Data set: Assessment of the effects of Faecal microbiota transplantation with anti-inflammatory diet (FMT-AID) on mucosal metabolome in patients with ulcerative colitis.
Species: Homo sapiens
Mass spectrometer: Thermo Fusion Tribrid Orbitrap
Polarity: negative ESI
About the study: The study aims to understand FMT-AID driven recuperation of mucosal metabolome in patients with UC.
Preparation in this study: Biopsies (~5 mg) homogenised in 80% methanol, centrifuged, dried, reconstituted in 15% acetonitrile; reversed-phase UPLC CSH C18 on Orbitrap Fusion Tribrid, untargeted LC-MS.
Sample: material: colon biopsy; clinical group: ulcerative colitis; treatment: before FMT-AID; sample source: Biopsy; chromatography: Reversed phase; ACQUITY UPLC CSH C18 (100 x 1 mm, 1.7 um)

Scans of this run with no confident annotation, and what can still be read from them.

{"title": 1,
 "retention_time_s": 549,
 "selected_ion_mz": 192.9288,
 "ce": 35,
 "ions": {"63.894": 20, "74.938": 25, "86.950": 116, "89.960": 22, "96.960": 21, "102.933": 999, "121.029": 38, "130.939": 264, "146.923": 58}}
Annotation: Reads as inorganic or metal-containing ion. (p = 0.80)

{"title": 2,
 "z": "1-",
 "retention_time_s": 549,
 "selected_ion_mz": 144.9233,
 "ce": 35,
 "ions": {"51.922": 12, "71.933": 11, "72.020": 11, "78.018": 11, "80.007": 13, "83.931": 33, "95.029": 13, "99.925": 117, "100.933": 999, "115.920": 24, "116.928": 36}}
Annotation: Reads as inorganic or metal-containing ion. (p = 0.80)

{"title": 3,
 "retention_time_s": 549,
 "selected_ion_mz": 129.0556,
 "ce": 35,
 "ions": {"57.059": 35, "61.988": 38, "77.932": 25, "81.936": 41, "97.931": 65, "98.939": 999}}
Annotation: Ion formula probably C6H9O3-. This scan alone may not settle the call. Much of the strong signal is not assigned to this ion. The spectrum may be mixed.

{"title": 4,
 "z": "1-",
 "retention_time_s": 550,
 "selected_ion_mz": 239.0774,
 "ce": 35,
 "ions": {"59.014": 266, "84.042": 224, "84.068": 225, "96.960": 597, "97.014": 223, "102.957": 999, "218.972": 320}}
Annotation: Losses from the precursor: C6H12O6 to 59.014. Ion formula C8H15O8-; adduct and structure open. This scan alone may not settle the call. Much of the strong signal is not assigned to this ion.

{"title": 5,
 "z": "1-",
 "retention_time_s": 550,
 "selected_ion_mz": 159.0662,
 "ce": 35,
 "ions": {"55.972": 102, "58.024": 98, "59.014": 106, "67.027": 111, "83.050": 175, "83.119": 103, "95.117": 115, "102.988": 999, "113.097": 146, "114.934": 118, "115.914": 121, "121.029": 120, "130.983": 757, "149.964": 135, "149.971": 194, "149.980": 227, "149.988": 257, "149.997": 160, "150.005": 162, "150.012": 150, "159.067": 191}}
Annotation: Ion formula probably C7H11O4-. This scan alone may not settle the call. Much of the strong signal is not assigned to this ion. The spectrum may be mixed.

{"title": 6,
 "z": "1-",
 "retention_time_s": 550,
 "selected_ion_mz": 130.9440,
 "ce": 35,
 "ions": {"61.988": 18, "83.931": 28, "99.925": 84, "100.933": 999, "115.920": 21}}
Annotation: Reads as inorganic or metal-containing ion. (p = 0.80)

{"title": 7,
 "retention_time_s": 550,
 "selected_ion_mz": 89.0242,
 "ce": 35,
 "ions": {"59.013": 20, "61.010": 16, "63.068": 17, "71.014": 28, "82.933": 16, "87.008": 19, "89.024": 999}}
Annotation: Losses from the precursor: H2O to 71.014, CH2O to 59.013. Fragments: 71.014 C3H3O2-, 59.013 C2H3O2-. Likely formula C3H6O3 ([M-H]-, ion C3H5O3-).

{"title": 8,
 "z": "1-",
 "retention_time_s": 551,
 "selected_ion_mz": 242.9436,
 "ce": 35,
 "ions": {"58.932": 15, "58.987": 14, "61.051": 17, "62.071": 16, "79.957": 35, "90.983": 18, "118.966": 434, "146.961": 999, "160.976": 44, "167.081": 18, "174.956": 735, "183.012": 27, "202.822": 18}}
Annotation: Reads as inorganic or metal-containing ion. This scan alone may not settle the call. (p = 0.78)

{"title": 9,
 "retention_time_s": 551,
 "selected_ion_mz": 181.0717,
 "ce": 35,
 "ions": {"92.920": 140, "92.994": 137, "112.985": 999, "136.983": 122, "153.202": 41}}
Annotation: Ion formula probably C6H13O6-. Much of the strong signal is not assigned to this ion.

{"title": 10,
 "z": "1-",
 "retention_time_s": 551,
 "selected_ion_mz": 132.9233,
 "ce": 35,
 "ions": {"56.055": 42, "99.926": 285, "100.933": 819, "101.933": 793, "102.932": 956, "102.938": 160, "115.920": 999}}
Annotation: Reads as inorganic or metal-containing ion. (p = 0.80)

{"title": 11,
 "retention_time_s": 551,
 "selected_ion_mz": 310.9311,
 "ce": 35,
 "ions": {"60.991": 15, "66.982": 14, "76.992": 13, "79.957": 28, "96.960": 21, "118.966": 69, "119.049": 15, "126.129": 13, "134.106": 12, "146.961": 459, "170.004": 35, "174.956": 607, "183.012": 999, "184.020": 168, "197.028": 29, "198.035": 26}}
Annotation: Reads as inorganic or metal-containing ion. (p = 0.80) The spectrum may be mixed.

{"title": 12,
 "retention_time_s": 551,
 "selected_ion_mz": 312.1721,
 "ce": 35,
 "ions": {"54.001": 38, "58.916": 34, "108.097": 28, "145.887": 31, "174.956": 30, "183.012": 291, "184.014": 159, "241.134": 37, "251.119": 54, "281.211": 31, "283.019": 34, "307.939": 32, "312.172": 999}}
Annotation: Ion formula C17H27O3S-; adduct and structure open. What was isolated is the M+1 isotope of that ion.

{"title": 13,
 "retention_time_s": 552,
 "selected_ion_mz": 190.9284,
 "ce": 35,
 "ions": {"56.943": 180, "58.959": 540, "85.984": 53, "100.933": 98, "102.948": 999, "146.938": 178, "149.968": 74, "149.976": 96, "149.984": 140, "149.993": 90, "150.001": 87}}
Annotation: Reads as inorganic or metal-containing ion. (p = 0.80)

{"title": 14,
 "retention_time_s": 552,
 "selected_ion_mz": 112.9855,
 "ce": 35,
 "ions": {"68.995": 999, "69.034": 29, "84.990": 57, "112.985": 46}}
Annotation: Losses from the precursor: CO2 to 68.995. Fragments: 84.990 CF3O-, 68.995 CF3-. Likely Trifluoroacetic acid, O=C(O)C(F)(F)F (C2HF3O2, [M-H]-). (p = 0.81).
Candidates for C2HF3O2 [M-H]-, with the chance of each: Trifluoroacetic acid, O=C(O)C(F)(F)F 0.81; none of these 0.19

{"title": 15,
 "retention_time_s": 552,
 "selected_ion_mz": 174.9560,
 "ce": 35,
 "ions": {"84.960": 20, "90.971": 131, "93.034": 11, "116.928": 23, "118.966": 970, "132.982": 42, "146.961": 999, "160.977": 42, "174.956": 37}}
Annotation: Likely calcium adduct ion: CaC3H3O6-. (p = 0.89)
